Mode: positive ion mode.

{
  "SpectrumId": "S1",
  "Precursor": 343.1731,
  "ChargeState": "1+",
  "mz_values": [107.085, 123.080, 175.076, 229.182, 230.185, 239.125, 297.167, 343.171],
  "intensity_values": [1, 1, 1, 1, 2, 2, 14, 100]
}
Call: Formula candidates: C15H28NaO7+, score 0.69; C21H27O2S+, score 0.21. Top candidate: [M+Na]+ of C15H28O7. Assuming C15H28NaO7+: assigned ions: 297.167 C14H26NaO5+, 239.125 C11H20NaO4+, 175.076 C11H11O2+, 107.085 C8H11+. It comes off at 8.0 min.

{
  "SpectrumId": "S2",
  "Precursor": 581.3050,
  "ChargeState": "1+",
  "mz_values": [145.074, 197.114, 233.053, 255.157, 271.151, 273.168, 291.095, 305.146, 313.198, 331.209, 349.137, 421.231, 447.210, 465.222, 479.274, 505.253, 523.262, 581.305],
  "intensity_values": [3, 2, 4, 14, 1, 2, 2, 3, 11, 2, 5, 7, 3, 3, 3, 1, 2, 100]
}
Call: Tentative composition C27H46N2NaO10+. (p = 0.54). It comes off at 7.9 min.
Assigned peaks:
  m/z 145.074 C7H10N2Na+
  m/z 233.053 C9H10N2NaO4+
  m/z 255.157 C12H24NaO4+
  m/z 271.151 C12H24NaO5+
  m/z 273.168 C12H26NaO5+
  m/z 291.095 C12H16N2NaO5+
  m/z 331.209 C15H32NaO6+
  m/z 349.137 C15H22N2NaO6+
  m/z 421.231 C20H34N2NaO6+
  m/z 447.210 C21H32N2NaO7+
  m/z 465.222 C21H34N2NaO8+
  m/z 505.253 C24H38N2NaO8+ (loss of C3H8O2)
  m/z 523.262 C24H40N2NaO9+ (loss of C3H6O)
  m/z 581.305 C27H46N2NaO10+ (precursor)

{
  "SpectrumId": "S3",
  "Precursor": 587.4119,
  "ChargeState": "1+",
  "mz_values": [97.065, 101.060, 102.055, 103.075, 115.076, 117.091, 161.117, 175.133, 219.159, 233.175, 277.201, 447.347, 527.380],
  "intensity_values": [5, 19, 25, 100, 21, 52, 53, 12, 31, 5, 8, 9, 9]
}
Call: Small ions: 161.117 C8H17O3+, 117.091 C6H13O2+, 115.076 C6H11O2+, 103.075 C5H11O2+, 102.055 C4H8NO2+, 101.060 C5H9O2+. It comes off at 7.9 min.

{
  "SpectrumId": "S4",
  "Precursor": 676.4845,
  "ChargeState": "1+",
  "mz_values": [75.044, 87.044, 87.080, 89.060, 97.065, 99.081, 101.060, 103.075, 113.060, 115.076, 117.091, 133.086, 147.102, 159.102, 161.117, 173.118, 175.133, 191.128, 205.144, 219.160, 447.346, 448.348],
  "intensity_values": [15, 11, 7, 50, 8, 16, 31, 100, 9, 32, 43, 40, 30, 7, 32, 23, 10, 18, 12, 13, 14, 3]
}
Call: Ion C32H70NO13+, likely [M+NH4]+ of C32H66O13; structure open. (p = 0.82). It comes off at 7.7 min.
Assigned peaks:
  m/z 75.044 C3H7O2+
  m/z 87.044 C4H7O2+
  m/z 87.080 C5H11O+
  m/z 89.060 C4H9O2+
  m/z 97.065 C6H9O+
  m/z 99.081 C6H11O+
  m/z 101.060 C5H9O2+
  m/z 103.075 C5H11O2+
  m/z 113.060 C6H9O2+
  m/z 115.076 C6H11O2+
  m/z 117.091 C6H13O2+
  m/z 133.086 C6H13O3+
  m/z 147.102 C7H15O3+
  m/z 159.102 C8H15O3+
  m/z 161.117 C8H17O3+
  m/z 173.118 C9H17O3+
  m/z 175.133 C9H19O3+
  m/z 191.128 C9H19O4+
  m/z 205.144 C10H21O4+
  m/z 219.160 C11H23O4+

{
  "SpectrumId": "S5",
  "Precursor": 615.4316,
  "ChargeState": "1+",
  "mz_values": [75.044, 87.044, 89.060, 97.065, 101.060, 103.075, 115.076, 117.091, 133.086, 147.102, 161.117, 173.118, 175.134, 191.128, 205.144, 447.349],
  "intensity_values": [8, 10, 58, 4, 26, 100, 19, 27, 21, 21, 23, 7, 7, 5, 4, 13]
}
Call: Ion C30H63O12+, likely [M+H]+ of C30H62O12; structure open. Class: Organooxygen compounds. (p = 0.84). It comes off at 7.8 min.
Assigned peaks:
  m/z 75.044 C3H7O2+
  m/z 87.044 C4H7O2+
  m/z 89.060 C4H9O2+
  m/z 97.065 C6H9O+
  m/z 101.060 C5H9O2+
  m/z 103.075 C5H11O2+
  m/z 115.076 C6H11O2+
  m/z 117.091 C6H13O2+
  m/z 133.086 C6H13O3+
  m/z 147.102 C7H15O3+
  m/z 161.117 C8H17O3+
  m/z 173.118 C9H17O3+
  m/z 175.134 C9H19O3+
  m/z 191.128 C9H19O4+

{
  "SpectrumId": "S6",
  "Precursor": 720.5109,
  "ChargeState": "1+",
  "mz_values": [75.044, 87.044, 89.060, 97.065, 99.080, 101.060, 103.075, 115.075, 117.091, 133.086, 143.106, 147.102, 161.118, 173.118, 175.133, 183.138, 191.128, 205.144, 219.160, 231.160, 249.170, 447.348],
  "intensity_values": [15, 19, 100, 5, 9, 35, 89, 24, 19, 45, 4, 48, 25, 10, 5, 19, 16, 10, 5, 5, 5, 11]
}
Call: Tentative composition C34H74NO14+. (p = 0.65). It comes off at 7.8 min.
Assigned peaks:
  m/z 75.044 C3H7O2+
  m/z 87.044 C4H7O2+
  m/z 89.060 C4H9O2+
  m/z 97.065 C6H9O+
  m/z 99.080 C6H11O+
  m/z 101.060 C5H9O2+
  m/z 103.075 C5H11O2+
  m/z 115.075 C6H11O2+
  m/z 117.091 C6H13O2+
  m/z 133.086 C6H13O3+
  m/z 143.106 C8H15O2+
  m/z 147.102 C7H15O3+
  m/z 161.118 C8H17O3+
  m/z 173.118 C9H17O3+
  m/z 175.133 C9H19O3+
  m/z 183.138 C11H19O2+
  m/z 191.128 C9H19O4+
  m/z 205.144 C10H21O4+
  m/z 219.160 C11H23O4+
  m/z 231.160 C12H23O4+
  m/z 249.170 C12H25O5+

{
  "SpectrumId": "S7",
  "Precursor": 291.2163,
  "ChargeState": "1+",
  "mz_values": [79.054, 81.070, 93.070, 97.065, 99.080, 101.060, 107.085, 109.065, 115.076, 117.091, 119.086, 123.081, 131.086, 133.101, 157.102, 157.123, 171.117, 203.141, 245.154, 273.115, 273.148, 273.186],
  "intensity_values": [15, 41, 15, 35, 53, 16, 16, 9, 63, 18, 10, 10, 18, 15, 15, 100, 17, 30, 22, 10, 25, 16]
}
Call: Ion C15H31O5+, likely [M+H]+ of C15H30O5; structure open. (p = 0.83). It comes off at 7.4 min.
Assigned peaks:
  m/z 79.054 C6H7+
  m/z 81.070 C6H9+
  m/z 93.070 C7H9+
  m/z 97.065 C6H9O+
  m/z 99.080 C6H11O+
  m/z 101.060 C5H9O2+
  m/z 107.085 C8H11+
  m/z 109.065 C7H9O+
  m/z 115.076 C6H11O2+
  m/z 117.091 C6H13O2+
  m/z 119.086 C9H11+
  m/z 123.081 C8H11O+
  m/z 131.086 C10H11+
  m/z 133.101 C10H13+
  m/z 157.102 C12H13+
  m/z 157.123 C9H17O2+

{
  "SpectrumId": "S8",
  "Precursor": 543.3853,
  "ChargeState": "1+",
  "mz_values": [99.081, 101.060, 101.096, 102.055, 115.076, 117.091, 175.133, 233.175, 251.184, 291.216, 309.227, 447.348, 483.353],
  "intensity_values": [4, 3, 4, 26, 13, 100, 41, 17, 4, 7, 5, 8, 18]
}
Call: Formula candidates: C25H55N2O10+, score 0.10. Small ions: 117.091 C6H13O2+, 115.076 C6H11O2+, 102.055 C4H8NO2+. It comes off at 7.9 min.

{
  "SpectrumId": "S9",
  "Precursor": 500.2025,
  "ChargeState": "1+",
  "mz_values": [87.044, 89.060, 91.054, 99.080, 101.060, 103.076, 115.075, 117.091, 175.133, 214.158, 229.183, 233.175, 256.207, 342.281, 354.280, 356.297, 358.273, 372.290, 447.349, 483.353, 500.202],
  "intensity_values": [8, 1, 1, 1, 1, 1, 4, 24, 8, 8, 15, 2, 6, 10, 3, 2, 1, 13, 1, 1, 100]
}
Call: Small ions: 117.091 C6H13O2+, 115.075 C6H11O2+, 101.060 C5H9O2+, 87.044 C4H7O2+. It comes off at 7.6 min.

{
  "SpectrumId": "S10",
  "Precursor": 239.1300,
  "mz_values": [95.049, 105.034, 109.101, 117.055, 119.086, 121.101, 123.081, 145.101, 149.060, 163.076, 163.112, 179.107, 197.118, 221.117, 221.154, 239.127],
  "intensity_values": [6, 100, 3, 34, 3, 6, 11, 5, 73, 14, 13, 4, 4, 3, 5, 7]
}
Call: Small ions: 163.112 C11H15O+, 145.101 C11H13+, 121.101 C9H13+. It comes off at 7.6 min.

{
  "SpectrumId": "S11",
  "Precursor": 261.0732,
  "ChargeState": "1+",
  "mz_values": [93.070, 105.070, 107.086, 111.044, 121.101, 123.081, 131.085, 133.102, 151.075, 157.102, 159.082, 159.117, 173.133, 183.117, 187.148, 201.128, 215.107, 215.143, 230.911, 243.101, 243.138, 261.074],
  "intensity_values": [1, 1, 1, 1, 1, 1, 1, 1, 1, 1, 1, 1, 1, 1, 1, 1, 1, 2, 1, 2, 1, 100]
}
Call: Tentative composition C12H14NaO5+. A better scan would help confirm this. It comes off at 7.6 min.

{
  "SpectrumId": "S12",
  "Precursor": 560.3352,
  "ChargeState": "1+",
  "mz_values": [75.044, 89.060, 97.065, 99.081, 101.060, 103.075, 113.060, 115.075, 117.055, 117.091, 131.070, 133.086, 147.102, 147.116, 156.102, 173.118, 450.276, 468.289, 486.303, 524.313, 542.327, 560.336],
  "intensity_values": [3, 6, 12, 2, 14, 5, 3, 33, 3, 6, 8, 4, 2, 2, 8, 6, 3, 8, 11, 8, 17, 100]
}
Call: Formula candidates: C28H51NO8P+, score 0.63. Top candidate: [M+H]+ of C28H50NO8P. Assuming C28H51NO8P+: fragments: 542.327 C28H49NO7P+, 524.313 C28H47NO6P+, 468.289 C25H43NO5P+, 450.276 C25H41NO4P+, 173.118 C9H17O3+, 156.102 C8H14NO2+, 147.116 C11H15+, 147.102 C7H15O3+, 131.070 C6H11O3+, 117.091 C6H13O2+, 117.055 C5H9O3+, 115.075 C6H11O2+, 113.060 C6H9O2+, 103.075 C5H11O2+, 101.060 C5H9O2+, 99.081 C6H11O+, 97.065 C6H9O+, 75.044 C3H7O2+. Mass differences fit 2 H2O to 524.313. It comes off at 7.8 min.

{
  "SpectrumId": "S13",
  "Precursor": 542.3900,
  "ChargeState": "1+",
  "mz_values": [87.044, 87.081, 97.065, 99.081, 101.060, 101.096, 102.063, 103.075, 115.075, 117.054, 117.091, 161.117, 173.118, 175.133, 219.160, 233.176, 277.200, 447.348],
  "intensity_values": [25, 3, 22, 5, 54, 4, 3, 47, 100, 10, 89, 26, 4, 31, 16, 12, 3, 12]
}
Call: Tentative composition C26H56NO10+. (p = 0.53). It comes off at 8.0 min.
Assigned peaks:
  m/z 87.044 C4H7O2+
  m/z 97.065 C6H9O+
  m/z 99.081 C6H11O+
  m/z 101.060 C5H9O2+
  m/z 103.075 C5H11O2+
  m/z 115.075 C6H11O2+
  m/z 117.054 C5H9O3+
  m/z 117.091 C6H13O2+
  m/z 161.117 C8H17O3+
  m/z 175.133 C9H19O3+
  m/z 219.160 C11H23O4+
  m/z 233.176 C12H25O4+

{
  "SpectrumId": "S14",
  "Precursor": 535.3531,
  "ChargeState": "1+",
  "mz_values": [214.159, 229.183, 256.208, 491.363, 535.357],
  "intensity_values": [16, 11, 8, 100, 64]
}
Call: Tentative composition C33H47N2O4+. (p = 0.85). It comes off at 7.7 min.
Assigned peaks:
  m/z 214.159 C15H20N+
  m/z 229.183 C16H23N+•
  m/z 491.363 C32H47N2O2+ (loss of CO2)
  m/z 535.357 C33H47N2O4+ (precursor)

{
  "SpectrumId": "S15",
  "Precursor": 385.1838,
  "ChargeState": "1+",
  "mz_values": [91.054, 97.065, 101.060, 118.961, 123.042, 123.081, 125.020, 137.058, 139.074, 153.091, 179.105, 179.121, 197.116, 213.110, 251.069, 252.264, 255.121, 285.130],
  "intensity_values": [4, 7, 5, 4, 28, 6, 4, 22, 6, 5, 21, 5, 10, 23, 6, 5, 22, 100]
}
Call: Formula candidates: C17H30NaO8+, score 0.54. Top candidate: [M+Na]+ of C17H30O8. Assuming C17H30NaO8+: assigned ions: 285.130 C12H22NaO6+, 255.121 C11H20NaO5+, 213.110 C9H18NaO4+, 197.116 C9H18NaO3+, 179.105 C9H16NaO2+, 153.091 C9H13O2+, 139.074 C6H12NaO2+, 137.058 C6H10NaO2+, 125.020 C4H6NaO3+, 123.081 C8H11O+, 123.042 C5H8NaO2+, 101.060 C5H9O2+, 97.065 C6H9O+, 91.054 C7H7+. It comes off at 7.5 min.

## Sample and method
Organism or sample type: Pseudo-nitzschia subpacifica
Instrument: Q-Exactive
Preparation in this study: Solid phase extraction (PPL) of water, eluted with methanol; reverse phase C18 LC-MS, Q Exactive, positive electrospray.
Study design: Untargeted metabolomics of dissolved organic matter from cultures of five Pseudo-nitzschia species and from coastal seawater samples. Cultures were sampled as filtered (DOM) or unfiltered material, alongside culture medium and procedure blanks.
Extract: filtered (DOM)
Material: culture dissolved organic matter
Data set: Pseudonitzschia Metabolomes
Repository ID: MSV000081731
